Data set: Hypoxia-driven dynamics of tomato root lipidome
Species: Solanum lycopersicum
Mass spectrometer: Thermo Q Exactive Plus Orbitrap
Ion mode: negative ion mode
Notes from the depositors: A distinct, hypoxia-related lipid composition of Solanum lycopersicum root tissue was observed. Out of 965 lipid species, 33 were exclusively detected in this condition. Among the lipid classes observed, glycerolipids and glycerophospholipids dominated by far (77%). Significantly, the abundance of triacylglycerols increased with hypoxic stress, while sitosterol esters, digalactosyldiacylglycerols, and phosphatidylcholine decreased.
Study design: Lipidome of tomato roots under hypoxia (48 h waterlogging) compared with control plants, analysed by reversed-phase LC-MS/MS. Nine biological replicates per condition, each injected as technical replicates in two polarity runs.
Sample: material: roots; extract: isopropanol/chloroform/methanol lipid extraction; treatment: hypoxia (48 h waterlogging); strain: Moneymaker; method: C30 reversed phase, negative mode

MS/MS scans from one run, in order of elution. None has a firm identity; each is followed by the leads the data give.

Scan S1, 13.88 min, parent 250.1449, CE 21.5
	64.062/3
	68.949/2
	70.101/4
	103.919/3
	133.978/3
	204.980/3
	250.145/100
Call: Reads as inorganic or metal-containing ion. A better scan would help confirm this. Confidence 0.78.

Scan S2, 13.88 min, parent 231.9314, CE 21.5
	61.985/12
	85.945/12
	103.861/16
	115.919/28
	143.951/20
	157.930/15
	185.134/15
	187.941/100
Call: Reads as inorganic or metal-containing ion. Confidence 0.65. The spectrum may be mixed.

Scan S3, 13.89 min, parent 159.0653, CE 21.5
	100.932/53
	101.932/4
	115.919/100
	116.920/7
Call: Reads as inorganic or metal-containing ion. Confidence 0.80. The spectrum may be mixed.

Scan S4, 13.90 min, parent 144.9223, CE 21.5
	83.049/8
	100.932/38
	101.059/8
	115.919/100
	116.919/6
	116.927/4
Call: Reads as inorganic or metal-containing ion. Confidence 0.80.

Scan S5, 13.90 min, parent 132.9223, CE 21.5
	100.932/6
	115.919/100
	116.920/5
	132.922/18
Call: Reads as inorganic or metal-containing ion. A better scan would help confirm this. Confidence 0.77.

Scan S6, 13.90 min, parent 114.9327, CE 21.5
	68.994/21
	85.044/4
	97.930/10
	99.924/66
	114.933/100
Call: Reads as inorganic or metal-containing ion. A better scan would help confirm this. Confidence 0.78.

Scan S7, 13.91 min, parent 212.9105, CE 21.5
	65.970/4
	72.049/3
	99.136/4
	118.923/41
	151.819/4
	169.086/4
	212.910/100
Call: Reads as inorganic or metal-containing ion. Confidence 0.65.

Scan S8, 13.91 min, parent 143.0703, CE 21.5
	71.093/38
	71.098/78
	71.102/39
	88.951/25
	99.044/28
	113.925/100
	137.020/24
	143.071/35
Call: Reads as inorganic or metal-containing ion. A better scan would help confirm this. Confidence 0.78. The spectrum may be mixed.

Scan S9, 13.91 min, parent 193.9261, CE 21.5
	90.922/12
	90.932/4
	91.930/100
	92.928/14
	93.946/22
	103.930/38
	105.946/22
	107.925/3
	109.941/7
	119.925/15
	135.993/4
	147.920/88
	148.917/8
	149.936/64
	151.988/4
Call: Reads as inorganic or metal-containing ion. Confidence 0.80.

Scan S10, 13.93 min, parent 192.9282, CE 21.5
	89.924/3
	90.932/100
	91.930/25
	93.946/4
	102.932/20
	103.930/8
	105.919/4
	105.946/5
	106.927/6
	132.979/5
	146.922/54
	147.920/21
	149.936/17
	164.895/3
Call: Reads as inorganic or metal-containing ion. Confidence 0.80.

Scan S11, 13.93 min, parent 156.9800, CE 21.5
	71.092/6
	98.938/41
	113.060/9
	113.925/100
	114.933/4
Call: Reads as inorganic or metal-containing ion. Confidence 0.80.

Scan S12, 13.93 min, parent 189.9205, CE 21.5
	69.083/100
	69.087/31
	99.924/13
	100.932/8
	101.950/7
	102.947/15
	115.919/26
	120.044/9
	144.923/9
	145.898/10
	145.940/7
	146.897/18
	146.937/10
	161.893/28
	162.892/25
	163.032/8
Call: Reads as inorganic or metal-containing ion. A better scan would help confirm this. Confidence 0.78.

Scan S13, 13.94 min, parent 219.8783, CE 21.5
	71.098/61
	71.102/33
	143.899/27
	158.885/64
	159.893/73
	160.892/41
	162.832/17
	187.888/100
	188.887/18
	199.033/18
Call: Reads as inorganic or metal-containing ion. Confidence 0.80.

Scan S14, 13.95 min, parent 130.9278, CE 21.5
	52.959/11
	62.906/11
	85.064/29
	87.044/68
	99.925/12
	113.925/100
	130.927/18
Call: Reads as inorganic or metal-containing ion. Confidence 0.80. The spectrum may be mixed.

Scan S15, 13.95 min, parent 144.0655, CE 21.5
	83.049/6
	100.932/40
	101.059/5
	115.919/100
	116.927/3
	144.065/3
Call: Reads as inorganic or metal-containing ion. Confidence 0.80.

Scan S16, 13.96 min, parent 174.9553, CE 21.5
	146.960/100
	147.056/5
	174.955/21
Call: Reads as inorganic or metal-containing ion. Confidence 0.65.

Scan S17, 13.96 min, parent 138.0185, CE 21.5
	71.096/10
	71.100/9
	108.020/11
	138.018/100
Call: Reads as inorganic or metal-containing ion. A better scan would help confirm this. Confidence 0.78.

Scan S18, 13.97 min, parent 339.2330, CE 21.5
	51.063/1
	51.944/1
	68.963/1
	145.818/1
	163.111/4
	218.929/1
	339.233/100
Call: Ion formula probably C23H31O2-.

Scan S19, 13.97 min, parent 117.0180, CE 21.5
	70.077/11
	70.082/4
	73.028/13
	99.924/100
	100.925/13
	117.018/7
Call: Reads as inorganic or metal-containing ion. Confidence 0.80. The spectrum may be mixed.
